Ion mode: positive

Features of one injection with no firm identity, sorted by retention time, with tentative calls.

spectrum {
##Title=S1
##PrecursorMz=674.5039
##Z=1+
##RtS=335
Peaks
[59.0497]=100 <C3H7O+> | [117.0911]=44 <C6H13O2+> |
[175.1330]=17 <C9H19O3+> | [57.0340]=6 <C3H5O+> |
[115.0757]=4
}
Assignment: [M+NH4]+ of C33H68O12, probably PPG (11), CC(O)COC(C)COC(C)COC(C)COC(C)COC(C)COC(C)COC(C)COC(C)COC(C)COC(C)CO. Likely class: Organooxygen compounds.
Possible structures for C33H68O12 [M+NH4]+ (probability): PPG (11), CC(O)COC(C)COC(C)COC(C)COC(C)COC(C)COC(C)COC(C)COC(C)COC(C)COC(C)CO: 0.83; other: 0.17

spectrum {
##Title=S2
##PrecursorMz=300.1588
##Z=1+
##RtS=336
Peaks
[300.1589]=100 <precursor> | [254.1538]=75 <C17H20NO+> |
[226.1235]=18 <C15H16NO+> | [89.0599]=18 |
[285.1363]=17 <C17H19NO3+•> | [236.9221]=15 |
[239.1308]=13 <C16H17NO+•> | [256.0977]=12 <C15H14NO3+> |
[164.9210]=8 | [133.0859]=6 |
[254.2840]=5 | [240.1385]=4 <C16H18NO+> |
[283.1749]=4 | [57.0707]=4 <C4H9+> |
[204.9346]=4 | [97.0659]=4 |
[255.1550]=4 | [90.9033]=3 |
[199.1799]=3 | [223.1693]=3 |
[224.1294]=3 | [217.0967]=3 |
[189.8301]=3
}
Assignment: Tentative composition C18H22NO3+. A better scan would help confirm this.

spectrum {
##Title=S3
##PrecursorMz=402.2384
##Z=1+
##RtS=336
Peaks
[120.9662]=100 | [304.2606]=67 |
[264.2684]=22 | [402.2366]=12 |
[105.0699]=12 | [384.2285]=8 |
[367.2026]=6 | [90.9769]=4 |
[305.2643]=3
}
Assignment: Composition C18H38NNaO5P+; not identified further.

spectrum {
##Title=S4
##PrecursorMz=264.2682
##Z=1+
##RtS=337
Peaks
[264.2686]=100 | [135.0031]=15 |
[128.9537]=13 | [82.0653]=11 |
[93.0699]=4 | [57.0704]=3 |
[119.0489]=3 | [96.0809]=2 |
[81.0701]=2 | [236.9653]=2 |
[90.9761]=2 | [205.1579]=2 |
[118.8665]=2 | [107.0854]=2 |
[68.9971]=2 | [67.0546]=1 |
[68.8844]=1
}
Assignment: Tentative composition C18H34N+. A better scan would help confirm this.

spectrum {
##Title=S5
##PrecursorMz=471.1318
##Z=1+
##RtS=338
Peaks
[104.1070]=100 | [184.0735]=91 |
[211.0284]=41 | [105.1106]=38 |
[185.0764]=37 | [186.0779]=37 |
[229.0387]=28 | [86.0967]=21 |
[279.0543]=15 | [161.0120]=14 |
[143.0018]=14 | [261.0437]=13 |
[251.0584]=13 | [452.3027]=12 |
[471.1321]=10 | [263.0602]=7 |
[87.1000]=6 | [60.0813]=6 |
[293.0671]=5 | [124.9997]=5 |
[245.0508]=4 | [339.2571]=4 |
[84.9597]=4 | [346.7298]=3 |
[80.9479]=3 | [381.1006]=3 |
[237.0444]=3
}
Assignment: By mass alone: 104.1070 C5H14NO+, 86.0967 C5H12N+, 60.0813 C3H10N+. Often a marker: 104.1070 (choline); isomers are possible.

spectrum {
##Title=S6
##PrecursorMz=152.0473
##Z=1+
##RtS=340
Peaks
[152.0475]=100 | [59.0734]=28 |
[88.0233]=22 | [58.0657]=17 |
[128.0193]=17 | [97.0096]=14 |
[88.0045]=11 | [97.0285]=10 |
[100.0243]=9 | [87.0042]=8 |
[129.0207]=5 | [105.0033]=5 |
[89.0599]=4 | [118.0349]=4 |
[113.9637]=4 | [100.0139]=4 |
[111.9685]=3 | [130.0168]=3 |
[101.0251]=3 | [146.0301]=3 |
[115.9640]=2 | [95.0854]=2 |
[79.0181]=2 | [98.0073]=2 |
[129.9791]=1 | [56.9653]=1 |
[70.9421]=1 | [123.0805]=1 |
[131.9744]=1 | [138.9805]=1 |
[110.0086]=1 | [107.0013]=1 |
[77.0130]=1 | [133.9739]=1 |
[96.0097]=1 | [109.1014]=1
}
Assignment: Tentative composition C6H11KNO+. Another ion of the same compound would help confirm this.

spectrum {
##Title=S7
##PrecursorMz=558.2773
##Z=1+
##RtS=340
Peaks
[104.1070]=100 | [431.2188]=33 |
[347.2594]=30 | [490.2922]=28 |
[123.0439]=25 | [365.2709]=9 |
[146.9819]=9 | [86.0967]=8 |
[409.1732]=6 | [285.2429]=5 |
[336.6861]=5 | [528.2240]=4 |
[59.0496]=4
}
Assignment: By mass alone: 104.1070 C5H14NO+, 86.0967 C5H12N+. Often a marker: 104.1070 (choline); isomers are possible.

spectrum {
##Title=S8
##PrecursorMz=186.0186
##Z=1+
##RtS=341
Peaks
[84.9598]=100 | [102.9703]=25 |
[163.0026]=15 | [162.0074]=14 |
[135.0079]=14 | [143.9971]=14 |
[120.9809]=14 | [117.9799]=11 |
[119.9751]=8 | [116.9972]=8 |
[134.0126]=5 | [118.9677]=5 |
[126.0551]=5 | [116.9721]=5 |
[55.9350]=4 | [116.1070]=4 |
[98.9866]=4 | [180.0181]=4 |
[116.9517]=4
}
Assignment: Probably not a sample metabolite as such: calcium adduct ion, CaC4H8N3O3+.

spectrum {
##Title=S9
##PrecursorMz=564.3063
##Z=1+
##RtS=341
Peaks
[146.9819]=100 <C2H5NaO4P+> | [505.2326]=44 <C25H39NaO7P+> |
[86.0966]=40 <C5H12N+> | [381.2404]=24 |
[564.3076]=12 <precursor> | [93.0699]=7 <C7H9+> |
[359.2591]=7 <C23H35O3+> | [67.0546]=7 <C5H7+> |
[79.0545]=6 <C6H7+> | [91.0543]=6 <C7H7+> |
[81.0701]=6 <C6H9+> | [506.2372]=6 |
[95.0855]=5 <C7H11+> | [104.1071]=5 <C5H14NO+> |
[105.0700]=4 <C8H9+> | [131.0855]=4 |
[119.0856]=4 | [117.0700]=4 |
[129.0549]=4 | [145.1011]=3
}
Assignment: Likely the lipid LPC 20:5 (C28H48NO7P, [M+Na]+).

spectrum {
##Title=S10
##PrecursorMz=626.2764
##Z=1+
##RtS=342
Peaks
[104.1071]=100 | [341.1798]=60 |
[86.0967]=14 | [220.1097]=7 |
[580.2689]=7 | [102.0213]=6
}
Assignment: By mass alone: 104.1071 C5H14NO+, 86.0967 C5H12N+. Often a marker: 104.1071 (choline); isomers are possible.

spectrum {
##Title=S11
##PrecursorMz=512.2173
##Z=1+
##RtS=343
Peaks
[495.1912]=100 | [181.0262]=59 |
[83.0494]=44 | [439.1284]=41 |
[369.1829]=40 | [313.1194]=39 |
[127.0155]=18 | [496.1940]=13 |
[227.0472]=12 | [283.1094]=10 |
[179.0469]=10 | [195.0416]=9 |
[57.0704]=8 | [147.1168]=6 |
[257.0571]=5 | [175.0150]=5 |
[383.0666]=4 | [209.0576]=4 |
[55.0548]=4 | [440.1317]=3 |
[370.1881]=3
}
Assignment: Tentative formulas, best first: C21H40NO9P2+, score 0.88. Assuming C21H40NO9P2+: fragment formulas: 495.1912 C21H37O9P2+, 439.1284 C17H29O9P2+, 383.0666 C13H21O9P2+, 369.1829 C19H30O5P+, 313.1194 C15H22O5P+, 283.1094 C14H20O4P+, 257.0571 C11H14O5P+, 227.0472 C10H12O4P+, 209.0576 C7H14O5P+, 195.0416 C6H12O5P+, 181.0262 C5H10O5P+, 179.0469 C6H12O4P+, 175.0150 C6H8O4P+, 147.1168 C11H15+, 127.0155 C2H8O4P+, 83.0494 C5H7O+, 57.0704 C4H9+. Mass differences fit NH3 to 495.1912.

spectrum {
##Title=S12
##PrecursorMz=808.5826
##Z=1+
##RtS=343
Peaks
[146.9818]=100 <C2H5NaO4P+> | [86.0964]=46 <C5H12N+> |
[625.5196]=12 | [252.0758]=8 <C10H16NNaO3P+> |
[95.0857]=8 <C7H11+> | [57.0705]=7 <C4H9+> |
[81.0703]=7 <C6H9+> | [312.7805]=7 |
[335.2280]=7 | [95.1148]=6
}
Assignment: C44H84NNaO8P+; most likely C44H84NO8P as [M+Na]+. No structure assigned. Likely class: Glycerophospholipids.

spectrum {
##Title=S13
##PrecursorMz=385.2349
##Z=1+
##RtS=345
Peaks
[105.0700]=100 <C8H9+> | [385.2351]=84 <precursor> |
[111.0441]=27 <C6H7O2+> | [121.0649]=12 <C8H9O+> |
[83.0494]=12 <C5H7O+> | [249.1113]=7 <C14H17O4+> |
[119.0489]=6 <C8H7O+> | [232.9288]=6 |
[247.0964]=5 | [250.9382]=5 |
[163.0755]=5 <C10H11O2+> | [85.0284]=4 <C4H5O2+> |
[114.9643]=3
}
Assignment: Tentative composition C22H34NaO4+. A better scan would help confirm this.

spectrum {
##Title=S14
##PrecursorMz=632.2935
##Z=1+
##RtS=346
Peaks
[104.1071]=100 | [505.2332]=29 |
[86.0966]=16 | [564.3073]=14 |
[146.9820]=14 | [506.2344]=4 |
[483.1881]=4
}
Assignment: By mass alone: 104.1071 C5H14NO+, 86.0966 C5H12N+. Often a marker: 104.1071 (choline), 86.0966 (leucine or isoleucine immonium); isomers are possible.

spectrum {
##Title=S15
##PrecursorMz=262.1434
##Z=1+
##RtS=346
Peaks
[244.1333]=100 <C15H18NO2+> | [90.9767]=92 |
[262.1440]=61 <precursor> | [216.1024]=20 <C13H14NO2+> |
[246.1130]=20 <C14H16NO3+> | [201.1149]=15 <C13H15NO+•> |
[245.1370]=7 | [247.1164]=7 |
[228.1024]=6 <C14H14NO2+> | [220.9353]=5
}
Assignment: C15H20NO3+; most likely C15H19NO3 as [M+H]+. No structure assigned.
Possible structures for C15H19NO3 [M+H]+ (probability): CCN(CC)c1ccc2c(C)c(CO)c(=O)oc2c1: 0.36; other: 0.64

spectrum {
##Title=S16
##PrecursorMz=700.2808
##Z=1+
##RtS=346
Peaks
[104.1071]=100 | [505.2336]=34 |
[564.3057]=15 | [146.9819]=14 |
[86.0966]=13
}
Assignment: By mass alone: 104.1071 C5H14NO+, 86.0966 C5H12N+. Often a marker: 104.1071 (choline); isomers are possible.
